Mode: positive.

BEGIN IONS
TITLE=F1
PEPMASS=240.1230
139.0385 100 C7H7O3+
135.0438 44 C8H7O2+
111.0440 29 C6H7O2+
112.0498 26
163.0387 18 C9H7O3+ (C3H11NO lost)
93.0327 13 C6H5O+
181.0480 11
107.0487 10 C7H7O+
140.0421 9
119.0495 6 C8H7O+
240.1241 5 C12H18NO4+ precursor
91.0525 3
117.0324 3
60.0802 3
136.0458 3
END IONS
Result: The ion is C12H18NO4+. A better scan would help confirm this. (p = 0.91). Eluted at 0.3 min.

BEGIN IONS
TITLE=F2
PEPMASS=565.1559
379.0816 100
325.0691 51 C18H13O6+
337.0686 48
397.0931 39
409.0914 37
349.0698 36
469.1122 33 C24H21O10+ (C2H8O4 lost)
391.0783 31
427.1005 30 C22H19O9+
307.0603 28 C18H11O5+
380.0851 28
451.1047 27
529.1335 27 C26H25O12+ (2 H2O lost)
511.1216 25 C26H23O11+ (3 H2O lost)
445.0985 25 C18H21O13+
421.0897 24 C23H17O8+
433.0903 24 C24H17O8+
295.0593 22 C17H11O5+
493.1114 19 C26H21O10+ (H8O4 lost)
439.1021 19 C23H19O9+
403.0796 19 C23H15O7+
355.0810 19 C19H15O7+
END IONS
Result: The ion is C26H29O14+. Likely class: Flavonoids. (p = 1.00). Eluted at 3.5 min.

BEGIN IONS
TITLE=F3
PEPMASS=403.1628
403.1630 100 C22H24N2NaO4+ precursor
129.0176 10 C5H5O4+
138.9994 2 C4H4NaO4+
185.0795 2
END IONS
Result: Tentative composition C22H24N2NaO4+. This ion alone may not settle the call. (p = 0.70). Eluted at 4.3 min.

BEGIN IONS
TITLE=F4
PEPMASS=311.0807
156.0765 100 C6H10N3O2+
108.0442 37 C6H6NO+
156.0111 34 C6H6NO2S+
311.0805 15 C12H15N4O4S+ precursor
154.0609 11 C6H8N3O2+
92.0498 10 C6H6N+
245.1027 9 C12H13N4O2+ (H2O2S lost)
155.0680 8
218.0228 7 C6H8N3O4S+ (C6H7N lost)
173.0585 7
157.0791 6
141.0522 4
230.0801 4
127.0497 4
157.0479 3
109.0473 3
157.0136 2
110.0603 2
126.0655 1
158.0071 1
236.0328 1
93.0557 1
END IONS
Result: [M+H]+ of C12H14N4O4S, probably Sulfadimethoxine, COc1cc(NS(=O)(=O)c2ccc(N)cc2)nc(OC)n1. Likely class: Benzene and substituted derivatives. (p = 0.79). Eluted at 4.4 min.
Possible structures for C12H14N4O4S [M+H]+ (probability): Sulfadimethoxine, COc1cc(NS(=O)(=O)c2ccc(N)cc2)nc(OC)n1, p=0.79; sulphamoprine, COc1cc(OC)nc(NS(=O)(=O)c2ccc(N)cc2)n1, p=0.09; Sulfadoxine, COc1ncnc(NS(=O)(=O)c2ccc(N)cc2)c1OC, p=0.05; none of these, p=0.07

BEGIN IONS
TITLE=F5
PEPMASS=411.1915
177.0545 100 C10H9O3+ feruloyl acylium
147.0435 56 C9H7O2+ coumaroyl acylium
145.0278 39 C9H5O2+
178.0580 12
265.1537 9 C14H21N2O3+
235.1445 9 C13H19N2O2+
149.0586 7 C9H9O2+
119.0491 5 C8H7O+
117.0328 5 C8H5O+
146.0306 4
148.0457 3
218.1175 3
266.1545 2
248.1286 2
236.1468 1
END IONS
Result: [M+H]+ of C23H26N2O5, probably COc1cc(C=CC(=O)NCCCCNC(=O)C=Cc2ccc(O)cc2)ccc1O. Likely class: Cinnamic acids and derivatives. (p = 0.73). Eluted at 4.4 min.
Possible structures for C23H26N2O5 [M+H]+ (probability): COc1cc(C=CC(=O)NCCCCNC(=O)C=Cc2ccc(O)cc2)ccc1O, p=0.73; Coumaroyl feruloylputrescine, COc1cc(C=CC(=O)N(CCCCN)C(=O)C=Cc2ccc(O)cc2)ccc1O, p=0.04; none of these, p=0.23

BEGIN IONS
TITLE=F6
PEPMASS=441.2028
177.0545 100 C10H9O3+ feruloyl acylium
145.0271 40
178.0568 13
265.1499 7
117.0329 7 C8H5O+
149.0593 5 C9H9O2+
146.0274 4
147.0452 3
179.0641 3
END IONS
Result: [M+H]+ of C24H28N2O6, probably Diferuloyl putrescine, COc1cc(C=CC(=O)NCCCCNC(=O)C=Cc2ccc(O)c(OC)c2)ccc1O. Likely class: Cinnamic acids and derivatives. A better scan would help confirm this. (p = 0.70). Eluted at 4.5 min.
Possible structures for C24H28N2O6 [M+H]+ (probability): Diferuloyl putrescine, COc1cc(C=CC(=O)NCCCCNC(=O)C=Cc2ccc(O)c(OC)c2)ccc1O, p=0.70; none of these, p=0.30

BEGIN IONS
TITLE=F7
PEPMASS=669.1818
221.0812 100 C12H13O4+
287.0553 47 C15H11O6+
222.0839 14
288.0581 9
622.0315 7
669.1812 5 C33H33O15+ precursor
365.1180 5 C25H17O3+
190.0620 4
383.1330 3
206.0577 3
193.0841 3
178.0635 2
223.0865 2
END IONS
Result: Tentative composition C33H33O15+. A better scan would help confirm this. (p = 0.72). Eluted at 4.9 min.
Possible structures for C33H32O15 [M+H]+ (probability): COc1cc(C=CC(=O)OCC2OC(Oc3cc4oc(-c5ccc(O)cc5)cc(=O)c4c(O)c3OC)C(O)C(O)C2O)cc(OC)c1O, p=0.12; COc1cc(-c2cc(=O)c3c(O)cc(OC4OC(COC(=O)C=Cc5cc(OC)c(O)c(OC)c5)C(O)C(O)C4O)cc3o2)ccc1O (in silico), p=0.05; none of these, p=0.83

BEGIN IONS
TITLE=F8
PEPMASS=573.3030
313.2734 100 C19H37O3+
314.2758 20
155.0094 15 C3H8O5P+
98.9839 7 H4O4P+
173.0212 5 C3H10O6P+
335.0727 4 C9H20O11P+
239.2366 4
315.2805 4
261.0388 2
393.2394 2
257.2433 2
109.1000 2
111.1167 1
END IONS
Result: Probably LPI 16:0, C25H49O12P, as [M+H]+. (p = 0.90). Eluted at 6.8 min.

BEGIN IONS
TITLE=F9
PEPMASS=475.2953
307.1071 100
363.1728 88 C20H28O4P+
251.0465 85 C12H12O4P+
364.1758 23
308.1133 17
252.0505 16
325.1210 5
END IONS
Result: Likely formula C28H43O4P ([M+H]+, ion C28H44O4P+). Likely class: Organic phosphoric acids and derivatives. (p = 0.90). Eluted at 8.2 min.
Possible structures for C28H43O4P [M+H]+ (probability): bis(2,4-ditert-butylphenyl) hydrogen phosphate, CC(C)(C)c1ccc(OP(=O)(O)Oc2ccc(C(C)(C)C)cc2C(C)(C)C)c(C(C)(C)C)c1, p=0.30; bis(2,6-ditert-butylphenyl) hydrogen phosphate, CC(C)(C)c1cccc(C(C)(C)C)c1OP(=O)(O)Oc1c(C(C)(C)C)cccc1C(C)(C)C, p=0.07; CC(C)(C)CC(C)(C)c1ccc(OP(=O)(O)Oc2ccc(C(C)(C)CC(C)(C)C)cc2)cc1, p=0.04; bis(3,5-ditert-butylphenyl) hydrogen phosphate, CC(C)(C)c1cc(OP(=O)(O)Oc2cc(C(C)(C)C)cc(C(C)(C)C)c2)cc(C(C)(C)C)c1, p=0.03; none of these, p=0.56

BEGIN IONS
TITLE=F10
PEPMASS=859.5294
599.5046 100 C39H67O4+
600.5099 42
601.5142 26
283.0181 16
337.2726 10 C21H37O3+
263.2376 5 C18H31O+
802.5333 5
284.0168 5
856.5091 4
109.0994 4
602.5164 4
123.1186 4
857.5093 4
599.4063 3
151.1487 3
335.0691 3
END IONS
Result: Tentatively the lipid PI 36:4 (C45H79O13P, [M+H]+). (p = 0.60). Eluted at 8.7 min.

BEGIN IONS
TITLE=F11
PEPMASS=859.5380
599.5023 100 C39H67O4+
600.5071 52
283.0201 19 C8H12O9P+
601.5152 18
337.2764 10
263.2350 8
602.5220 5
856.5122 4
284.0178 4
109.1027 4
135.1140 3
245.2301 3
601.4440 3
123.1190 3
857.5148 3
81.0712 3
95.0852 3
599.4116 3
161.1352 2
574.4769 2
802.5364 2
261.0292 2
END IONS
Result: Tentatively the lipid PI 36:4 (C45H79O13P, [M+H]+). (p = 0.60). Eluted at 8.7 min.

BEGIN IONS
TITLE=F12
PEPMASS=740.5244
306.2789 100 C20H36NO+
337.2737 49 C21H37O3+
599.5039 26 C39H67O4+
307.2822 15
600.5070 12
338.2780 10
184.0725 5 C5H15NO4P+
263.2350 4
339.2835 3
308.2853 3
123.1153 2
304.2659 2
601.5217 2
457.2419 2
149.1278 1
337.2228 1
311.2611 1
264.2393 1
305.2673 1
147.1150 1
319.2595 1
END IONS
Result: [M+H]+ of C41H74NO8P; a weak lead is LNAPE 18:2/N-18:2, CCCCCC=CCC=CCCCCCCCC(=O)NCCOP(=O)(O)OCC(O)COC(=O)CCCCCCCC=CCC=CCCCCC or something close to it. Likely class: Glycerophospholipids. (p = 0.65). Eluted at 9.0 min.
Possible structures for C41H74NO8P [M+H]+ (probability): LNAPE 18:2/N-18:2, CCCCCC=CCC=CCCCCCCCC(=O)NCCOP(=O)(O)OCC(O)COC(=O)CCCCCCCC=CCC=CCCCCC, p=0.65; none of these, p=0.35

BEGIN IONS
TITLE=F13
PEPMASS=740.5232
306.2784 100 C20H36NO+
337.2733 36 C21H37O3+
307.2822 18
599.5042 14 C39H67O4+
338.2765 10
600.5030 6
263.2377 3
308.2907 3
184.0742 2
304.2669 2
95.0837 2
339.2829 1
245.2249 1
123.1146 1
601.5111 1
109.1018 1
END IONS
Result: [M+H]+ of C41H74NO8P; a weak lead is LNAPE 18:2/N-18:2, CCCCCC=CCC=CCCCCCCCC(=O)NCCOP(=O)(O)OCC(O)COC(=O)CCCCCCCC=CCC=CCCCCC or something close to it. (p = 0.66). Eluted at 9.0 min.
Possible structures for C41H74NO8P [M+H]+ (probability): LNAPE 18:2/N-18:2, CCCCCC=CCC=CCCCCCCCC(=O)NCCOP(=O)(O)OCC(O)COC(=O)CCCCCCCC=CCC=CCCCCC, p=0.66; none of these, p=0.34

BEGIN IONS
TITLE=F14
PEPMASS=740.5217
306.2785 100 C20H36NO+
337.2732 28 C21H37O3+
307.2821 20
338.2762 7
599.5028 5 C39H67O4+
600.5086 2
308.2873 2
END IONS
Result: [M+H]+ of C41H74NO8P; a weak lead is LNAPE 18:2/N-18:2, CCCCCC=CCC=CCCCCCCCC(=O)NCCOP(=O)(O)OCC(O)COC(=O)CCCCCCCC=CCC=CCCCCC or something close to it. Likely class: Glycerophospholipids. (p = 0.64). Eluted at 9.0 min.
Possible structures for C41H74NO8P [M+H]+ (probability): LNAPE 18:2/N-18:2, CCCCCC=CCC=CCCCCCCCC(=O)NCCOP(=O)(O)OCC(O)COC(=O)CCCCCCCC=CCC=CCCCCC, p=0.64; none of these, p=0.36

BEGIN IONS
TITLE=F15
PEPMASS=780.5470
184.0734 100
780.5539 22 C42H80NNaO8P+ precursor
146.9814 15 C2H5NaO4P+
721.4803 11
597.4849 8
575.5003 7
461.2013 7
185.0761 6
473.1963 5
722.4781 5
598.4877 4
599.5134 3
186.0777 2
576.5109 2
479.2129 2
124.9969 2
448.2203 2
END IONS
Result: Tentative composition C42H80NNaO8P+. Likely class: Glycerophospholipids. (p = 0.62). Eluted at 9.1 min.

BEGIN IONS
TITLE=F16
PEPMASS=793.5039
457.2324 100
793.5000 38 C42H75NaO10P+ precursor
337.2733 25 C21H37O3+
458.2363 20
184.0728 14 C9H12O4+•
195.0046 8
338.2816 8
473.1551 8
439.2220 6
531.2784 5
459.2304 4
377.2613 4
END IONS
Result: Tentative composition C42H75NaO10P+. (p = 0.74). Eluted at 9.2 min.

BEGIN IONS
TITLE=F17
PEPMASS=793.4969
457.2325 100
793.4984 62 C42H75NaO10P+ precursor
458.2389 32
184.0726 23 C9H12O4+•
337.2736 22 C21H37O3+
439.2220 12
338.2754 9
195.0030 6 C3H9NaO6P+
473.1585 6
531.2729 3
359.2549 3
474.1781 3
176.9920 3
339.2820 3
377.2685 3
185.0751 3
775.4948 3
440.2283 3
END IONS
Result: Tentative composition C42H75NaO10P+. Eluted at 9.2 min.

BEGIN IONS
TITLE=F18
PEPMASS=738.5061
306.2787 100 C20H36NO+
601.5184 34
307.2822 18
602.5218 8
337.2726 5 C21H37O3+
164.0080 3
597.4850 3
738.5025 3 C39H74NNaO8P+ precursor
308.2888 2
599.5004 2
575.5034 2
120.9654 2
265.2520 2
695.4632 2
598.4891 1
263.2374 1
END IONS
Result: Likely formula C39H74NO8P ([M+Na]+, ion C39H74NNaO8P+). (p = 0.78). Eluted at 9.5 min.

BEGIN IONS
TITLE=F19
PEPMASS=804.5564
804.5508 100 C44H80NNaO8P+ precursor
146.9807 95 C2H5NaO4P+
621.4849 78
745.4785 59 C41H71NaO8P+ (C3H9N lost)
599.5052 33
622.4891 33
184.0722 32
746.4808 28
623.4925 15
747.4860 14
600.5064 13
465.2385 10
164.9926 7 C2H7NaO5P+
502.3358 5
624.5066 5 C35H72NNaO4P+
86.0943 5
524.3076 4
263.2360 4 C18H31O+
601.5203 3
147.9862 3
748.4891 3
306.2827 3
END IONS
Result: Tentatively the lipid PC 36:4 (C44H80NO8P, [M+Na]+). (p = 0.61). Eluted at 9.5 min.

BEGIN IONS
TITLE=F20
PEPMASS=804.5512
804.5523 100 C44H80NNaO8P+ precursor
146.9815 85 C2H5NaO4P+
621.4857 73
745.4772 66 C41H71NaO8P+ (C3H9N lost)
622.4873 31
746.4796 28
599.5023 28
600.5092 13
623.4973 13
747.4811 12
465.2378 8
184.0733 7
263.2384 5
86.0962 5 C5H12N+
164.9926 5 C2H7NaO5P+
601.5057 5
502.3285 3 C26H49NO6P+
443.2557 3
524.3143 2
123.1157 2
466.2368 2
748.4938 2
END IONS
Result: Tentatively the lipid PC 36:4 (C44H80NO8P, [M+Na]+). (p = 0.60). Eluted at 9.6 min.

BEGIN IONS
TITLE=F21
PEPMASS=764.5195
457.2323 100 C21H39NaO7P+
184.0722 51
164.0072 35 C2H8NNaO4P+
764.5191 30 C41H76NNaO8P+ precursor
623.5000 25 C39H68NaO4+
458.2355 22
762.5051 14
721.4794 13 C39H71NaO8P+ (C2H5N lost)
120.9653 12
337.2714 10 C19H38NaO3+
601.5213 9
624.5078 9 C35H72NNaO4P+
722.4825 8
185.0752 8
602.5186 7
186.0779 6
439.2239 6 C23H36O6P+
459.2406 5
761.4988 4
124.9978 4
426.2554 3
761.5780 3
END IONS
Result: Tentative composition C41H76NNaO8P+. Likely class: Glycerophospholipids. (p = 0.83). Eluted at 9.6 min.

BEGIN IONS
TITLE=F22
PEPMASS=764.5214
457.2320 100 C21H39NaO7P+
184.0726 56
164.0072 31 C2H8NNaO4P+
764.5153 27 C41H76NNaO8P+ precursor
458.2357 21
623.4990 20 C39H68NaO4+
601.5181 18
762.5067 18
721.4765 14 C39H71NaO8P+ (C2H5N lost)
120.9644 12
185.0778 11
624.5076 10 C35H72NNaO4P+
337.2712 9 C19H38NaO3+
602.5197 8
722.4731 7 C38H70NNaO8P+ (C3H6 lost)
186.0749 6
439.2205 6 C21H37NaO6P+
459.2354 6
762.5976 4
457.1277 4
195.0026 4
338.2691 4
END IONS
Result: Tentative composition C41H76NNaO8P+. Likely class: Glycerophospholipids. (p = 0.83). Eluted at 9.6 min.

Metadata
Source given for the study: food metagenome
Instrument: maXis
Run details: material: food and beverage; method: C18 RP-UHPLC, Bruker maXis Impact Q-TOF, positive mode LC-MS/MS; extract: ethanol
Dataset: Global Foodomics dataset 3500
